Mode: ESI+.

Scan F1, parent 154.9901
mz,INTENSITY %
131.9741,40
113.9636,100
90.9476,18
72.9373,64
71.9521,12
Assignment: Reads as inorganic or metal-containing ion. Confidence 0.80. Eluted at 252 s.

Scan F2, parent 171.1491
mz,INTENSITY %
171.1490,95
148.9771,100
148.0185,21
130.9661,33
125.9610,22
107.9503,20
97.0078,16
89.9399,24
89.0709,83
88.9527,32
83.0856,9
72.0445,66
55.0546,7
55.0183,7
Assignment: Ion formula probably C9H19N2O+. Eluted at 225 s.

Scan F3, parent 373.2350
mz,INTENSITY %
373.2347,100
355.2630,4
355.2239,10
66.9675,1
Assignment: Precursor loses H2O to 355.2239. Ion formula probably C21H34NaO4+. Confidence 0.75. Eluted at 230 s.

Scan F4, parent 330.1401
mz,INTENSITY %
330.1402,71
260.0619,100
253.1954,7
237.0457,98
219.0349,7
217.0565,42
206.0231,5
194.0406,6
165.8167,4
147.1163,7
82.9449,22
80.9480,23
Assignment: Ion formula C12H20N5O6+; adduct and structure open. Another ion of the same compound would help confirm this. Eluted at 241 s.

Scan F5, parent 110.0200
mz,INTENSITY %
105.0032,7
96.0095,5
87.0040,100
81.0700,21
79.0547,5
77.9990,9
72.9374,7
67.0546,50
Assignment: Likely magnesium adduct ion: MgC2H4N3O+. This scan alone may not settle the call. Confidence 0.90. Eluted at 237 s.

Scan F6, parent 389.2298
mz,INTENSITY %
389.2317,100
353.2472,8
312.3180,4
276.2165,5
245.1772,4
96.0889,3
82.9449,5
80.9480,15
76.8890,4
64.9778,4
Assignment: Ion formula probably C21H34NaO5+. This scan alone may not settle the call. Eluted at 239 s.

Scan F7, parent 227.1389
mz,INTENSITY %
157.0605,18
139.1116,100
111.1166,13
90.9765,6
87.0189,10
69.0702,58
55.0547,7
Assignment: Tentatively pentobarbital, CCCC(C)C1(CC)C(=O)NC(=O)NC1=O (C11H18N2O3, [M+H]+). Confidence 0.66. Eluted at 252 s.
Chance of each structure for C11H18N2O3 [M+H]+: pentobarbital, CCCC(C)C1(CC)C(=O)NC(=O)NC1=O (66%); Amobarbital, CCC1(CCC(C)C)C(=O)N=C(O)NC1=O (20%); not listed (14%)

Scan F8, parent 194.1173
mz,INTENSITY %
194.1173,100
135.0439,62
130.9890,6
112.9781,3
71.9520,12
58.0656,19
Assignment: Precursor loses C3H9N to 135.0439. Likely formula C11H16NO2 ([M]+, ion C11H16NO2+). Confidence 0.81. Eluted at 243 s.
Chance of each structure for C11H16NO2 [M]+: (4-carboxyphenyl)methyl-trimethylazanium, C[N+](C)(C)Cc1ccc(C(=O)O)cc1 (48%); (3-carboxyphenyl)methyl-trimethylazanium, C[N+](C)(C)Cc1cccc(C(=O)O)c1 (3%); not listed (49%)

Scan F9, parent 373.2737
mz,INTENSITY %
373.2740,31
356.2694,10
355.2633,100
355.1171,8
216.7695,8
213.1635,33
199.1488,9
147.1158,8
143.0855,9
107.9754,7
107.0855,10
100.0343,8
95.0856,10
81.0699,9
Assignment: Precursor loses H2O to 355.2633. Likely formula C24H36O3 ([M+H]+, ion C24H37O3+). Confidence 0.77. Eluted at 228 s.

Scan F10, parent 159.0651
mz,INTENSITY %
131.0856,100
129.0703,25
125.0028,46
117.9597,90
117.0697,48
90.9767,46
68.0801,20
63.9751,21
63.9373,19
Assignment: Ion formula probably C7H11O4+. This scan alone may not settle the call. Eluted at 249 s.

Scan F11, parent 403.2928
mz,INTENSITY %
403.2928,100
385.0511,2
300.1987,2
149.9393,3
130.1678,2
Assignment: Ion formula C22H40N2NaO3+; adduct and structure open. Another ion of the same compound would help confirm this. Eluted at 250 s.

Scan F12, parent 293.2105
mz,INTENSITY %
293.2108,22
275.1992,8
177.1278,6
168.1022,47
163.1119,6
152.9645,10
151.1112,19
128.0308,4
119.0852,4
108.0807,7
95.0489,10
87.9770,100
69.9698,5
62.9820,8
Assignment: Ion formula C18H29O3+; adduct and structure open. This scan alone may not settle the call. Much of the strong signal is not assigned to this ion. Eluted at 239 s.

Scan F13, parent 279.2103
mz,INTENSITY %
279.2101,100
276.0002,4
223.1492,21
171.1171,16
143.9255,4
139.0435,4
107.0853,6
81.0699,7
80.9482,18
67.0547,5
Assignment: Ion formula probably C21H27+. This scan alone may not settle the call. Eluted at 249 s.

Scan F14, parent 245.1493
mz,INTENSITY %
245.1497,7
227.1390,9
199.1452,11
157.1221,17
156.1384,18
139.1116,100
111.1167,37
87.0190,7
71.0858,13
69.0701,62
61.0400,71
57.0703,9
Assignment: Precursor loses CH2O2 to 199.1452. Tentatively 2-(carbamoylcarbamoyl)-2-ethyl-3-methylhexanoic acid, CCCC(C)C(CC)(C(=O)O)C(=O)NC(N)=O (C11H20N2O4, [M+H]+). Confidence 0.67. Eluted at 252 s.
Chance of each structure for C11H20N2O4 [M+H]+: 2-(carbamoylcarbamoyl)-2-ethyl-3-methylhexanoic acid, CCCC(C)C(CC)(C(=O)O)C(=O)NC(N)=O (67%); not listed (33%)

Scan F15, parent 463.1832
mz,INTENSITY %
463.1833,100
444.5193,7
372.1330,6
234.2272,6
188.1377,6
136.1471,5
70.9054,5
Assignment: Ion formula C24H28N2NaO6+; adduct and structure open. Another ion of the same compound would help confirm this. Eluted at 221 s.

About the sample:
Source: Rattus
MS platform: Q Exactive
Study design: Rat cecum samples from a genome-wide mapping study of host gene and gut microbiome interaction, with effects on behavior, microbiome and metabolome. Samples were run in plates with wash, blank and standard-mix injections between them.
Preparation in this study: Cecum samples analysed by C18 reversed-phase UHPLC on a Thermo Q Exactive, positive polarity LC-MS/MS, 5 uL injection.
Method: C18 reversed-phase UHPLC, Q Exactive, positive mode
Material: cecum
Study: SEED - Rat Cecum
